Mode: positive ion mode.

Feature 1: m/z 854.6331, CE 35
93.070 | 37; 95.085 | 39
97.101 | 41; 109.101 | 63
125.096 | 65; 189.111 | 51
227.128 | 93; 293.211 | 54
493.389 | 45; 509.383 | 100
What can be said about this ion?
By mass alone: 125.096 C8H13O+, 109.101 C8H13+, 97.101 C7H13+, 95.085 C7H11+, 93.070 C7H9+. Formula: undetermined. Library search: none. Retention 225 s.

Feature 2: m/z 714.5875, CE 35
81.070 | 74 C6H9+; 83.086 | 60 C6H11+
89.060 | 67; 95.086 | 61 C7H11+
109.102 | 64 C8H13+; 133.087 | 72
339.292 | 100 C24H37N+•; 493.394 | 47
533.424 | 57; 561.455 | 48
What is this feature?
Tentative composition C41H80NO8+. (p = 0.54) The spectrum may be mixed. Retention 225 s.

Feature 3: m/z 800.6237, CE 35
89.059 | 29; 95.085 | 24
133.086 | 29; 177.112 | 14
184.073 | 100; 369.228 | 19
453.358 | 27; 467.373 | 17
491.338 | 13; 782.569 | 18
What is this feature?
By mass alone: 95.085 C7H11+, 89.059 C4H9O2+. Formula: undetermined. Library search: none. The spectrum may be mixed. Retention 225 s.

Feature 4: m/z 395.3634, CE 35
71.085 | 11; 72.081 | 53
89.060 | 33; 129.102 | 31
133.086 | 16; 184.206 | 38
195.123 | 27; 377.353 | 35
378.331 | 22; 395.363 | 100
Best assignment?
Mass differences fit H2O to 377.353. By mass alone: 129.102 C6H13N2O+, 89.060 C4H9O2+, 72.081 C4H10N+, 71.085 C5H11+. Formula: undetermined. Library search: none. Retention 226 s.

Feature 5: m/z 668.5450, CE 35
89.060 | 60; 95.085 | 44 C7H11+
133.086 | 51; 177.112 | 23
339.290 | 46 C21H39O3+; 351.254 | 28 C21H35O4+
369.228 | 30 C20H33O6+; 479.374 | 29 C29H51O5+
493.387 | 25 C30H53O5+; 615.497 | 100 C39H67O5+
What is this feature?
C39H74NO7+; most likely C39H70O7 as [M+NH4]+. No structure assigned. (p = 0.82) The spectrum may be mixed. Retention 227 s.

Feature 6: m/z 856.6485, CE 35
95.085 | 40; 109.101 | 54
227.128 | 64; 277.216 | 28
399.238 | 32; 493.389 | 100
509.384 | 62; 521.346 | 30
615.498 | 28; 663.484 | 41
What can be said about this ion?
By mass alone: 109.101 C8H13+, 95.085 C7H11+. Formula: undetermined. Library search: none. Retention 228 s.

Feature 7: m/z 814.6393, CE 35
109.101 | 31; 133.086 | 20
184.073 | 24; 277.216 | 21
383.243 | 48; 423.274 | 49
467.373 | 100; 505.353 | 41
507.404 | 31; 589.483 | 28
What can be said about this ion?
By mass alone: 109.101 C8H13+. Formula: undetermined. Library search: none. The spectrum may be mixed. Retention 229 s.

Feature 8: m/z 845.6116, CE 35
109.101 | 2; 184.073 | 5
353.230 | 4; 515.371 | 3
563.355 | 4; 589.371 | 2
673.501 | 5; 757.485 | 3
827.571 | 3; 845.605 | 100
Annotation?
By mass alone: 109.101 C8H13+. Formula: undetermined. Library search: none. Retention 229 s.

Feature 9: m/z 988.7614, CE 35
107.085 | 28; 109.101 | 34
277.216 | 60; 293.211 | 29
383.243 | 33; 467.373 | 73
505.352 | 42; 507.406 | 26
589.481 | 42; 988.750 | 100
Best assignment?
By mass alone: 109.101 C8H13+, 107.085 C8H11+. Formula: undetermined. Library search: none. Retention 229 s.

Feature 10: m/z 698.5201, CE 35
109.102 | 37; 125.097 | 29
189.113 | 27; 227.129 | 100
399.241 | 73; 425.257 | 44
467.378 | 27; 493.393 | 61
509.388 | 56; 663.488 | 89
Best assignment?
Tentative composition C39H72NO9+. Retention 229 s.

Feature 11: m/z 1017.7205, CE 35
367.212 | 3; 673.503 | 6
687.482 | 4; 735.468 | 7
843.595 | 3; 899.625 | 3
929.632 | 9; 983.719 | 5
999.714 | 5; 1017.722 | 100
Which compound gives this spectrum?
Formula: undetermined. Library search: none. Retention 231 s.

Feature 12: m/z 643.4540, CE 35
89.060 | 13; 95.085 | 8 C7H11+
133.086 | 11; 227.128 | 20 C12H19O4+
228.131 | 8; 313.274 | 8 C19H37O3+
351.253 | 8 C21H35O4+; 352.257 | 10
590.487 | 26; 643.455 | 100 precursor
What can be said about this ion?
Tentative composition C37H64NaO7+. (p = 0.58) The spectrum may be mixed. Retention 232 s.
Ranked candidates for C37H64O7 [M+Na]+: CCCCCCCCCCC(OC(C)=O)C1CCC(C2CCC(C(O)CCCCCCCCCCC3=CC(C)OC3=O)O2)O1 (8%) | guanacone, CCCCCCCCCCC(O)C1CCC(C2CCC(C(O)CCCCC(=O)CCCCCCCC3=CC(C)OC3=O)O2)O1 (5%) | CCCCCCCCCCC(O)C1CCC(C2CCC(C(O)CCCCCCCCCCC(=O)CC3=CC(C)OC3=O)O2)O1 (4%) | Mosinone A, CCCCCCCCCCC=CCCC(O)C1CCC(C(O)CCCCCC(=O)CCCCC2CC(CC(C)=O)C(=O)O2)O1 (3%) | other (80%)

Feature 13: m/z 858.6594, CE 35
95.085 | 40 C7H11+; 97.101 | 34 C7H13+
109.101 | 55 C8H13+; 133.086 | 100
177.112 | 52; 227.128 | 82 C12H19O4+
255.159 | 49 C14H23O4+; 467.375 | 59 C31H49NO2+•
483.367 | 40 C28H51O6+; 665.495 | 35
Which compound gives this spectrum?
Tentative composition C55H88NO6+. The call may need more than this one scan. (p = 0.74) The spectrum may be mixed. Retention 232 s.

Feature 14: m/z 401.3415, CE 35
81.070 | 14 C6H9+; 95.085 | 17 C7H11+
107.085 | 5 C8H11+; 109.101 | 5 C8H13+
147.117 | 5 C11H15+; 159.117 | 5 C12H15+
175.111 | 9 C12H15O+; 365.321 | 10 C27H41+
383.331 | 16 C27H43O+; 401.342 | 100 precursor
Annotation?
Likely 7-Oxocholesterol, CC(C)CCCC(C)C1CCC2C3C(=O)C=C4CC(O)CCC4(C)C3CCC12C or a close isomer (C27H44O2, [M+H]+). Likely class: Steroids and steroid derivatives. (p = 0.74). Retention 234 s.
Ranked candidates for C27H44O2 [M+H]+: 7-Oxocholesterol, CC(C)CCCC(C)C1CCC2C3C(=O)C=C4CC(O)CCC4(C)C3CCC12C (44%) | CC(C)CCCC(C)C1CCC2C3C(=O)C4OC45CCCCC5(C)C3CCC12C (6%) | 7-Dehydrocholesterol 5,6-oxide, CC(C)CCCC(C)C1CCC2C3=CC4OC45CC(O)CCC5(C)C3CCC21C (4%) | other (46%)

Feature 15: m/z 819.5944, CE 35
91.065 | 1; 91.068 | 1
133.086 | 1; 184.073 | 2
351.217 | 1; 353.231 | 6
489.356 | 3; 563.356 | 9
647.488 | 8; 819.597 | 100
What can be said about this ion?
Formula: undetermined. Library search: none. Retention 234 s.

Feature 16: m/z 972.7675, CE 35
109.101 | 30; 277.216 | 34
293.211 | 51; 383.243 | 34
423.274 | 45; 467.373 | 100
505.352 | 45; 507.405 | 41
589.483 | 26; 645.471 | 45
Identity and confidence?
By mass alone: 109.101 C8H13+. Formula: undetermined. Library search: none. Retention 234 s.

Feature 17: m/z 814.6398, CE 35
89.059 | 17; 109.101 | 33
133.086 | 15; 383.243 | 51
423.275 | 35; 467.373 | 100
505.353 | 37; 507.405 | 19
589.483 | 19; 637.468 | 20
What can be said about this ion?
By mass alone: 109.101 C8H13+, 89.059 C4H9O2+. Formula: undetermined. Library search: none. The spectrum may be mixed. Retention 235 s.

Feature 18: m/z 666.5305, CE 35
81.070 | 62 C6H9+; 89.060 | 100
95.085 | 45 C7H11+; 109.101 | 68 C8H13+
133.086 | 73; 337.274 | 78 C21H37O3+
491.373 | 95 C30H51O5+; 531.405 | 76
613.483 | 85 C39H65O5+; 631.491 | 98 C39H67O6+
Best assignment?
Tentative composition C39H72NO7+. Retention 235 s.

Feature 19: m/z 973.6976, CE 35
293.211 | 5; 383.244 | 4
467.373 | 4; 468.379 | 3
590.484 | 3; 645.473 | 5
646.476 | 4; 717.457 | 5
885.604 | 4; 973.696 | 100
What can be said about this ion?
Formula: undetermined. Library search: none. Retention 235 s.

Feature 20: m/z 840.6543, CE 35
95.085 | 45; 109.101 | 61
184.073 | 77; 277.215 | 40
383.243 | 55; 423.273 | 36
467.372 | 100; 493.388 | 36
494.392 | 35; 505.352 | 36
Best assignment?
By mass alone: 109.101 C8H13+, 95.085 C7H11+. Formula: undetermined. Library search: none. Retention 235 s.

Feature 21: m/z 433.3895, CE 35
71.085 | 100 C5H11+; 78.037 | 22
85.101 | 92 C6H13+; 89.060 | 63
133.086 | 43; 134.089 | 25
192.133 | 25; 256.929 | 22
377.709 | 23; 416.261 | 28
Which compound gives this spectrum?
Tentative composition C25H53O5+. This scan alone may not settle the call. (p = 0.72). Retention 236 s.
Ranked candidates for C25H52O5 [M+H]+: 2-[2-[2-(2-heptadecoxyethoxy)ethoxy]ethoxy]ethanol, CCCCCCCCCCCCCCCCCOCCOCCOCCOCCO (11%) | 1-[2-[2-[2-(2-pentoxyethoxy)ethoxy]ethoxy]ethoxy]dodecane, CCCCCCCCCCCCOCCOCCOCCOCCOCCCCC (4%) | other (85%)

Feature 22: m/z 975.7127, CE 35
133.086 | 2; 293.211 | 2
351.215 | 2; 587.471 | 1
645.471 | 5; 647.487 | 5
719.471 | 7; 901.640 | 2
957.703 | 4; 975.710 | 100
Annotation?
Mass differences fit H2O to 957.703. Formula: undetermined. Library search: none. Retention 236 s.

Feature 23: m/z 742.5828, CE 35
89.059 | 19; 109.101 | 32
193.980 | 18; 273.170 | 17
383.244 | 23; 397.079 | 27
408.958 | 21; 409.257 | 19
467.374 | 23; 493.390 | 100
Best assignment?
Ranked ion formulas (unconfirmed): C42H80NO9+ 0.62. The first would be C42H79NO9 as [M+H]+. If C42H80NO9+: peaks explained: 493.390 C30H53O5+, 467.374 C28H51O5+, 273.170 C14H25O5+, 109.101 C8H13+. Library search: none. Retention 237 s.

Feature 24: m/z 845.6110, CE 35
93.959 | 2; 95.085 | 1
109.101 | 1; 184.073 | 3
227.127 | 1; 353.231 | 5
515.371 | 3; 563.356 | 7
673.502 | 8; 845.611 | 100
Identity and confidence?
By mass alone: 109.101 C8H13+, 95.085 C7H11+. Formula: undetermined. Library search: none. Retention 237 s.

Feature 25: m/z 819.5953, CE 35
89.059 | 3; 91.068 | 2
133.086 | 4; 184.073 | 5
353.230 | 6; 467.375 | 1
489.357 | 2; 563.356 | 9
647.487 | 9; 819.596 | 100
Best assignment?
By mass alone: 89.059 C4H9O2+. Formula: undetermined. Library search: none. Retention 237 s.

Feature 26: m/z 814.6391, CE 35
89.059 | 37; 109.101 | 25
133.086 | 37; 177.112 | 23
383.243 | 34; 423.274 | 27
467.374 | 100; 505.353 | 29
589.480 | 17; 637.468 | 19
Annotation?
By mass alone: 109.101 C8H13+, 89.059 C4H9O2+. Formula: undetermined. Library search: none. The spectrum may be mixed. Retention 238 s.

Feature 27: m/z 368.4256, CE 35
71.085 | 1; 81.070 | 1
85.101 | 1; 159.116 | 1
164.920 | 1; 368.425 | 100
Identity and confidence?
Tentative composition C25H54N+. Retention 238 s.

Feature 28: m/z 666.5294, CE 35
81.070 | 25 C6H9+; 87.044 | 34 C4H7O2+
89.059 | 100; 133.086 | 73
177.112 | 29; 339.289 | 31 C21H39O3+
491.373 | 52 C30H51O5+; 531.404 | 27
613.483 | 35 C39H65O5+; 631.491 | 52 C39H67O6+
What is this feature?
Tentative composition C39H72NO7+. The spectrum may be mixed. Retention 238 s.

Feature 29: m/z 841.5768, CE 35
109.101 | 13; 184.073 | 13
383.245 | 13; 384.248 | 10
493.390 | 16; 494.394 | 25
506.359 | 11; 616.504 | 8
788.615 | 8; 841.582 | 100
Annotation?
By mass alone: 109.101 C8H13+. Formula: undetermined. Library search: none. The spectrum may be mixed. Retention 238 s.

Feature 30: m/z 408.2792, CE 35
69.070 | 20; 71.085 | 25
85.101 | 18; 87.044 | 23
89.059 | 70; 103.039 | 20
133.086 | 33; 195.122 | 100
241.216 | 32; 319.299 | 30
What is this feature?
By mass alone: 103.039 C4H7O3+, 89.059 C4H9O2+, 87.044 C4H7O2+, 85.101 C6H13+, 71.085 C5H11+, 69.070 C5H9+. Formula: undetermined. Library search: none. The spectrum may be mixed. Retention 239 s.

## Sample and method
Species: Homo sapiens
Acquired on: Obitrap ID-X Tribrid
Study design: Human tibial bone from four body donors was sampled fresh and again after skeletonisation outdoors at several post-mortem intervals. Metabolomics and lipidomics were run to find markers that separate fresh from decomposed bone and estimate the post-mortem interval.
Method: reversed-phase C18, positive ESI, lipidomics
Material: tibial bone
Decomposition stage: Skeletonised
Time: 872 days post-mortem
Clinical group: deceased body donor
Project: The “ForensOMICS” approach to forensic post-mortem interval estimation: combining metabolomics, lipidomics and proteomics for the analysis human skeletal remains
